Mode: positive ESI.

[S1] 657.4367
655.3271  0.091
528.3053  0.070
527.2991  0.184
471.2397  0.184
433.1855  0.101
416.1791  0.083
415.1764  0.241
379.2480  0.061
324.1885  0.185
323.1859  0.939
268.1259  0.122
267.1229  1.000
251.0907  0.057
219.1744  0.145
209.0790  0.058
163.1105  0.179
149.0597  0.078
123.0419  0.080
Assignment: Tentatively CC(C)(C)c1cc(CCC(=O)OCC(CO)(CO)COC(=O)CCc2cc(C(C)(C)C)c(O)c(C(C)(C)C)c2)cc(C(C)(C)C)c1O (C39H60O8, [M+H]+). Likely class: Benzene and substituted derivatives. Estimated probability 0.63. RT = 363 s.
Assigned peaks: 527.2991 C31H43O7+; 433.1855 C23H29O8+; 415.1764 C23H27O7+; 379.2480 C22H35O5+; 323.1859 C18H27O5+; 267.1229 C14H19O5+; 251.0907 C13H15O5+; 219.1744 C15H23O+; 163.1105 C11H15O+; 149.0597 C9H9O2+
Candidates for C39H60O8 [M+H]+, with the chance of each: CC(C)(C)c1cc(CCC(=O)OCC(CO)(CO)COC(=O)CCc2cc(C(C)(C)C)c(O)c(C(C)(C)C)c2)cc(C(C)(C)C)c1O: 63%; CC(C)(C)c1cc(CCC(=O)OCC(C)(COC(=O)CCc2cc(C(C)(C)C)c(O)c(C(C)(C)C)c2)C(O)O)cc(C(C)(C)C)c1O: 7%; something else: 30%

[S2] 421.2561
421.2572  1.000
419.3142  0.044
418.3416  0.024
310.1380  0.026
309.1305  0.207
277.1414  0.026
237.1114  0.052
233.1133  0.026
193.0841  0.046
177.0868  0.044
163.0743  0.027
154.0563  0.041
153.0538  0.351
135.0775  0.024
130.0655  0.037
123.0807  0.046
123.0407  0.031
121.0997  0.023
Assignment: Likely formula C22H38O6 ([M+Na]+, ion C22H38NaO6+). This scan alone may not settle the call. Estimated probability 0.71. RT = 364 s.
Assigned peaks: 309.1305 C14H22NaO6+; 277.1414 C14H22NaO4+; 237.1114 C13H17O4+; 233.1133 C12H18NaO3+; 193.0841 C9H14NaO3+; 163.0743 C10H11O2+; 153.0538 C8H9O3+; 135.0775 C7H12NaO+; 123.0807 C8H11O+; 123.0407 C5H8NaO2+

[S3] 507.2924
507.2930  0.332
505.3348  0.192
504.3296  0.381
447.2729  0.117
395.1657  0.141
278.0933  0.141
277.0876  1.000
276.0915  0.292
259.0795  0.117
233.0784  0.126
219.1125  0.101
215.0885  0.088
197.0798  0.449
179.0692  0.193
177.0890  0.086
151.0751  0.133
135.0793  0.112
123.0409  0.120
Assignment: Ion formula probably C26H44NaO8+. Estimated probability 0.73. RT = 364 s.
Assigned peaks: 507.2930 C26H44NaO8+ precursor; 395.1657 C18H28NaO8+; 277.0876 C9H18NaO8+; 233.0784 C11H14NaO4+; 215.0885 C8H16NaO5+; 197.0798 C10H13O4+; 179.0692 C10H11O3+; 177.0890 C9H14NaO2+; 151.0751 C9H11O2+; 135.0793 C9H11O+; 123.0409 C5H8NaO2+

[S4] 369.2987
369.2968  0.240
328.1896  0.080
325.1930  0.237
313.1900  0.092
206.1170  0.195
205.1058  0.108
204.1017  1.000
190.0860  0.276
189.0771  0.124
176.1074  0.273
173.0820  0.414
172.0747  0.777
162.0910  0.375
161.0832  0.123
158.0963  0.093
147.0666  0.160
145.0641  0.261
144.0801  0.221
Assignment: Ion formula probably C22H41O4+. This scan alone may not settle the call. Much of the strong signal is not assigned to this ion. RT = 368 s

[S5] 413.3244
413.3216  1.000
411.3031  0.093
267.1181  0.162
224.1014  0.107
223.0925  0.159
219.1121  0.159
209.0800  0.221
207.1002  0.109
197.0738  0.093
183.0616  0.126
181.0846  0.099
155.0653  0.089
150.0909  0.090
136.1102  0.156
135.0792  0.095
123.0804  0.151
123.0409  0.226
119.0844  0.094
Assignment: Fragments with one fitting formula: 123.0804 C8H11O+, 119.0844 C9H11+. RT = 368 s

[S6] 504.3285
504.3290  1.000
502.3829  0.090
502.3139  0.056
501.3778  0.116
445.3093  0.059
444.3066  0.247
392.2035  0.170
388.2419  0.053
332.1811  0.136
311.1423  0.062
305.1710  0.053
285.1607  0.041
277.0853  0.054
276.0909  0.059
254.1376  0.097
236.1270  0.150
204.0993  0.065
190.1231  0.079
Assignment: Ion formula probably C27H47NNaO6+. This scan alone may not settle the call. Estimated probability 0.74. RT = 370 s.
Assigned peaks: 504.3290 C27H47NNaO6+ precursor; 444.3066 C25H43NNaO4+ (loss of C2H4O2); 392.2035 C19H31NNaO6+; 332.1811 C17H27NNaO4+; 305.1710 C16H26NaO4+; 254.1376 C13H20NO4+; 236.1270 C13H18NO3+; 204.0993 C10H15NNaO2+; 190.1231 C12H16NO+

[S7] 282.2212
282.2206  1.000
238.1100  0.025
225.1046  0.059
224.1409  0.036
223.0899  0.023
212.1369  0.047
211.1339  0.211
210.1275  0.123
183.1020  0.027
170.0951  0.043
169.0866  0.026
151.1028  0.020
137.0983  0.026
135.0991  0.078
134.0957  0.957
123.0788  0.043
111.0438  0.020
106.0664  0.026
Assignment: Likely formula C20H27N ([M+H]+, ion C20H28N+). This scan alone may not settle the call. Estimated probability 0.75. RT = 371 s.
Assigned peaks: 282.2206 C20H28N+ precursor; 211.1339 C15H17N+•; 210.1275 C15H16N+ (loss of C5H12); 170.0951 C12H12N+; 134.0957 C9H12N+
Candidates for C20H27N [M+H]+, with the chance of each: N-phenyl-4-(2,4,4-trimethylpentan-2-yl)aniline, CC(C)(C)CC(C)(C)c1ccc(Nc2ccccc2)cc1: 15%; DBDPA, CC(C)(C)c1ccc(Nc2ccc(C(C)(C)C)cc2)cc1: 8%; something else: 77%

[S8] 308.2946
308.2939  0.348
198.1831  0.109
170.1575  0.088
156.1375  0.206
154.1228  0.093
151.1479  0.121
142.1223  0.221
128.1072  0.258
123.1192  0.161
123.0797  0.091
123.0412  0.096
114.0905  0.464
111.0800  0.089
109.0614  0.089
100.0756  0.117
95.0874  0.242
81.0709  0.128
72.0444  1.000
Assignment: Tentatively the lipid FA 18:2 amide of dimethylamine (C20H37NO, [M+H]+). Estimated probability 0.53. RT = 373 s.
Assigned peaks: 308.2939 C20H38NO+ precursor; 156.1375 C9H18NO+; 154.1228 C9H16NO+; 151.1479 C11H19+; 142.1223 C8H16NO+; 128.1072 C7H14NO+; 123.0797 C8H11O+; 114.0905 C6H12NO+; 111.0800 C7H11O+; 100.0756 C5H10NO+; 72.0444 C3H6NO+

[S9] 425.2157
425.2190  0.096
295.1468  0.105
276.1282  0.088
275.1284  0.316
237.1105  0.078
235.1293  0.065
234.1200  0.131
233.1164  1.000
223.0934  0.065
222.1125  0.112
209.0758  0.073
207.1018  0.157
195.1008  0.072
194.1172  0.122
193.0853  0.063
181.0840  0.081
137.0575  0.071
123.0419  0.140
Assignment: Ion formula probably C20H34NaO8+. This scan alone may not settle the call. Estimated probability 0.69. RT = 374 s.
Assigned peaks: 237.1105 C13H17O4+; 235.1293 C12H20NaO3+; 233.1164 C14H17O3+; 223.0934 C10H16NaO4+; 207.1018 C12H15O3+; 195.1008 C11H15O3+; 193.0853 C11H13O3+; 181.0840 C8H14NaO3+; 137.0575 C6H10NaO2+; 123.0419 C5H8NaO2+

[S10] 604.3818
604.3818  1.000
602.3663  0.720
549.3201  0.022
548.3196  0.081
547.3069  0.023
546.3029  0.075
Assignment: Precursor loses C4H8 to 548.3196. Candidate ion formulas, none certain: C27H59NO11P+ 0.27; C32H55NNaO8+ 0.11. RT = 378 s

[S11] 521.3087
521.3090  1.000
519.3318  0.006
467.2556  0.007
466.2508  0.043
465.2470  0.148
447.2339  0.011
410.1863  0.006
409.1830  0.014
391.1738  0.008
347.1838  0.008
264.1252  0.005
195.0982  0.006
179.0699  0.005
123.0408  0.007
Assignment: Likely formula C27H46O8 ([M+Na]+, ion C27H46NaO8+). Estimated probability 0.84. RT = 379 s.
Assigned peaks: 521.3090 C27H46NaO8+ precursor; 465.2470 C23H38NaO8+ (loss of C4H8); 447.2339 C23H36NaO7+ (loss of C4H10O); 409.1830 C19H30NaO8+; 391.1738 C19H28NaO7+; 347.1838 C18H28NaO5+; 195.0982 C9H16NaO3+; 123.0408 C5H8NaO2+

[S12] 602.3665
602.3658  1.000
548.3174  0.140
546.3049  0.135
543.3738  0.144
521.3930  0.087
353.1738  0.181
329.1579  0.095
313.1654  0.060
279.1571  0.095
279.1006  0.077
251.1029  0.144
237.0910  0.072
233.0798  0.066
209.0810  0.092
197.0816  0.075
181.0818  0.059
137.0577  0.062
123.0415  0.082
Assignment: Precursor loses C4H8 to 546.3049. RT = 381 s

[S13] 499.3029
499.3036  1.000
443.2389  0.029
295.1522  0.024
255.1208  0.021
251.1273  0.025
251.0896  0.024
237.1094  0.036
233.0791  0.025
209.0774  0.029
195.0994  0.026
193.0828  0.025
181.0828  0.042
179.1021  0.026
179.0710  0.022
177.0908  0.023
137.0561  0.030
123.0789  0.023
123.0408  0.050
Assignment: Ion formula probably C28H44NaO6+. Estimated probability 0.60. RT = 382 s.
Assigned peaks: 499.3036 C28H44NaO6+ precursor; 443.2389 C24H36NaO6+ (loss of C4H8); 251.1273 C14H19O4+; 237.1094 C11H18NaO4+; 209.0774 C9H14NaO4+; 195.0994 C9H16NaO3+; 193.0828 C9H14NaO3+; 181.0828 C8H14NaO3+; 177.0908 C11H13O2+; 137.0561 C6H10NaO2+; 123.0408 C5H8NaO2+

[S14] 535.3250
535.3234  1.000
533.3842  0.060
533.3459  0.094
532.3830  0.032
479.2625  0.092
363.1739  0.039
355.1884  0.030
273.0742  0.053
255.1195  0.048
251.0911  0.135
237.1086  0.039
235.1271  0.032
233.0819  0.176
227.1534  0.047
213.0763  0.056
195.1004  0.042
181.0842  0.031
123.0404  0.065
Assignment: Ion formula probably C28H48NaO8+. This scan alone may not settle the call. RT = 386 s

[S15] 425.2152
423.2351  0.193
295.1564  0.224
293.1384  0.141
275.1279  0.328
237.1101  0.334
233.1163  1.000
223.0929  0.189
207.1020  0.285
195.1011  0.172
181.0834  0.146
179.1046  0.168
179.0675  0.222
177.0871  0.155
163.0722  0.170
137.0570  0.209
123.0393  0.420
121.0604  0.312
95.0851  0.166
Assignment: Ion formula probably C20H34NaO8+. This scan alone may not settle the call. Estimated probability 0.65. RT = 395 s.
Assigned peaks: 233.1163 C14H17O3+; 223.0929 C10H16NaO4+; 207.1020 C12H15O3+; 195.1011 C11H15O3+; 181.0834 C8H14NaO3+; 179.1046 C9H16NaO2+; 179.0675 C8H12NaO3+; 177.0871 C9H14NaO2+; 163.0722 C8H12NaO2+; 137.0570 C6H10NaO2+; 95.0851 C7H11+

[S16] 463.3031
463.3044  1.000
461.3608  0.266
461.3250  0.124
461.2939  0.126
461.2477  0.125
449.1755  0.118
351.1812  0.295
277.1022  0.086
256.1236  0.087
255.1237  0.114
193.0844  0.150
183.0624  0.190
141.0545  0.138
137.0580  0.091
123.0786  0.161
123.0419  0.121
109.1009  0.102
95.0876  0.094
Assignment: Fragments with one fitting formula: 141.0545 C7H9O3+, 109.1009 C8H13+. RT = 396 s

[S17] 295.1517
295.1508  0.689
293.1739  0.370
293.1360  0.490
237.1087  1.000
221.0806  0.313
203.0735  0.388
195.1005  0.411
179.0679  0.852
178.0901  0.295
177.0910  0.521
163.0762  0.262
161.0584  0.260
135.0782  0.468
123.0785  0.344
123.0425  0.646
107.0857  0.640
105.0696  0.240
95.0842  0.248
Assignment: Fragments with one fitting formula: 107.0857 C8H11+, 105.0696 C8H9+. RT = 396 s

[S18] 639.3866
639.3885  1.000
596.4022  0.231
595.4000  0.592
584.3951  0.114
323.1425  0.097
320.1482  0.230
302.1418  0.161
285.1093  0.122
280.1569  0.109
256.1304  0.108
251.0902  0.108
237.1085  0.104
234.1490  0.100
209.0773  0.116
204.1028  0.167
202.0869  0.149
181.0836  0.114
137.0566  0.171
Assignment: Ion formula probably C36H56NaO8+. This scan alone may not settle the call. RT = 397 s

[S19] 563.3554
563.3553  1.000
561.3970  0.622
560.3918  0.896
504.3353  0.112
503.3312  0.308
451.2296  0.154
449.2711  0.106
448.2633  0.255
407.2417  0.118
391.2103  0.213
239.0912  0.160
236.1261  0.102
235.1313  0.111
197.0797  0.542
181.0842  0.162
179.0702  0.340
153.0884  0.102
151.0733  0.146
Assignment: Ion formula probably C30H52NaO8+. Estimated probability 0.71. RT = 400 s.
Assigned peaks: 563.3553 C30H52NaO8+ precursor; 503.3312 C28H48NaO6+ (loss of C2H4O2); 451.2296 C22H36NaO8+; 391.2103 C20H32NaO6+; 239.0912 C12H15O5+; 235.1313 C14H19O3+; 197.0797 C10H13O4+; 179.0702 C10H11O3+; 153.0884 C7H14NaO2+; 151.0733 C7H12NaO2+

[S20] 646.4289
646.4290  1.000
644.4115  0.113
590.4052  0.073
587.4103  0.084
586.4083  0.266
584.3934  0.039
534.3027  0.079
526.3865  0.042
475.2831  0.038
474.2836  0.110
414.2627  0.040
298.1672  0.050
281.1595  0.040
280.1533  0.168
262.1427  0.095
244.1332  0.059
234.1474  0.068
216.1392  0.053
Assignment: Ion formula probably C35H61NNaO8+. Estimated probability 0.69. RT = 401 s.
Assigned peaks: 646.4290 C35H61NNaO8+ precursor; 590.4052 C34H56NO7+ (loss of CH5NaO); 534.3027 C27H45NNaO8+; 474.2836 C25H41NNaO6+; 414.2627 C23H37NNaO4+; 280.1533 C15H22NO4+; 262.1427 C15H20NO3+; 244.1332 C15H18NO2+; 234.1474 C14H20NO2+

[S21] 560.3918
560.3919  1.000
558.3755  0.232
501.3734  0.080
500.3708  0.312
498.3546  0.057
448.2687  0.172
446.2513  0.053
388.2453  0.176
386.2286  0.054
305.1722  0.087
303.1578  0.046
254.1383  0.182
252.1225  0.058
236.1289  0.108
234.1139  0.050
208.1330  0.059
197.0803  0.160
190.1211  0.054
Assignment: Likely formula C31H55NO6 ([M+Na]+, ion C31H55NNaO6+). Estimated probability 0.83. RT = 401 s.
Assigned peaks: 560.3919 C31H55NNaO6+ precursor; 500.3708 C29H51NNaO4+ (loss of C2H4O2); 446.2513 C23H37NNaO6+; 388.2453 C21H35NNaO4+; 386.2286 C21H33NNaO4+; 303.1578 C18H23O4+; 254.1383 C13H20NO4+; 252.1225 C13H18NO4+; 236.1289 C13H18NO3+; 208.1330 C12H18NO2+; 197.0803 C10H13O4+; 190.1211 C12H16NO+

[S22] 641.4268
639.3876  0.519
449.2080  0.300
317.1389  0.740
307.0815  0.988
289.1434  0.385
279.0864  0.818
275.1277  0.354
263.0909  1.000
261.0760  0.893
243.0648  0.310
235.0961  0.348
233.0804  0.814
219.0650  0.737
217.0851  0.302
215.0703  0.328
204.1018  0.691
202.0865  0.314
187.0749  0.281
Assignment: Ion formula probably C35H61O10+. Another ion of the same compound would help confirm this. Estimated probability 0.58. RT = 405 s.
Assigned peaks: 317.1389 C18H21O5+; 307.0815 C15H15O7+; 289.1434 C17H21O4+; 279.0864 C14H15O6+; 275.1277 C16H19O4+; 263.0909 C14H15O5+; 261.0760 C14H13O5+; 243.0648 C14H11O4+; 235.0961 C13H15O4+; 233.0804 C13H13O4+; 219.0650 C12H11O4+; 217.0851 C13H13O3+; 215.0703 C13H11O3+; 187.0749 C12H11O2+

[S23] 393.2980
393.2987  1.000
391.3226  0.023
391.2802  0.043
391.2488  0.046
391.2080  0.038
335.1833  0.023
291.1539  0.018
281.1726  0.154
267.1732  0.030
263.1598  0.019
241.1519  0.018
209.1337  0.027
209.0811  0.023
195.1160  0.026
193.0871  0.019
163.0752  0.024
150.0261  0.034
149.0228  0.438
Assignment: Ion formula probably C22H42NaO4+. RT = 407 s

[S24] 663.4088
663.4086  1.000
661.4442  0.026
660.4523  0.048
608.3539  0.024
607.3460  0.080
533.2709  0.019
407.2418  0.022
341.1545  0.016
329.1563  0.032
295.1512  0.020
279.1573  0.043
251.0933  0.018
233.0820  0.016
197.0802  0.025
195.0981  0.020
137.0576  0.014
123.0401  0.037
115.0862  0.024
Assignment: Likely formula C35H60O10 ([M+Na]+, ion C35H60NaO10+). This scan alone may not settle the call. Estimated probability 0.72. RT = 409 s.
Assigned peaks: 663.4086 C35H60NaO10+ precursor; 608.3539 C31H53NaO10+•; 607.3460 C31H52NaO10+ (loss of C4H8); 533.2709 C27H42NaO9+; 407.2418 C23H35O6+; 329.1563 C14H26NaO7+; 295.1512 C14H24NaO5+; 197.0802 C10H13O4+; 195.0981 C9H16NaO3+; 137.0576 C6H10NaO2+

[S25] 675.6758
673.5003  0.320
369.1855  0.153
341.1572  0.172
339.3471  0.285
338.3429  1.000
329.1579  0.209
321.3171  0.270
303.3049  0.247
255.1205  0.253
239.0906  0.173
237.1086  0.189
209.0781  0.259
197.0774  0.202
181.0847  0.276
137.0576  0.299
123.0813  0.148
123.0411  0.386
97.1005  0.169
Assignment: Composition C44H87N2O2+; not identified further. This scan alone may not settle the call. Much of the strong signal is not assigned to this ion. RT = 411 s

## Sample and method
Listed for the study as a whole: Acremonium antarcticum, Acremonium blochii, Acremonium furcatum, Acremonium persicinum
Acquired on: impact HD
Preparation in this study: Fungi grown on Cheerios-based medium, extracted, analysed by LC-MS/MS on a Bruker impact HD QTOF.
Method: LC-MS/MS, Bruker impact HD
Medium: Cheerios-based medium
Dataset: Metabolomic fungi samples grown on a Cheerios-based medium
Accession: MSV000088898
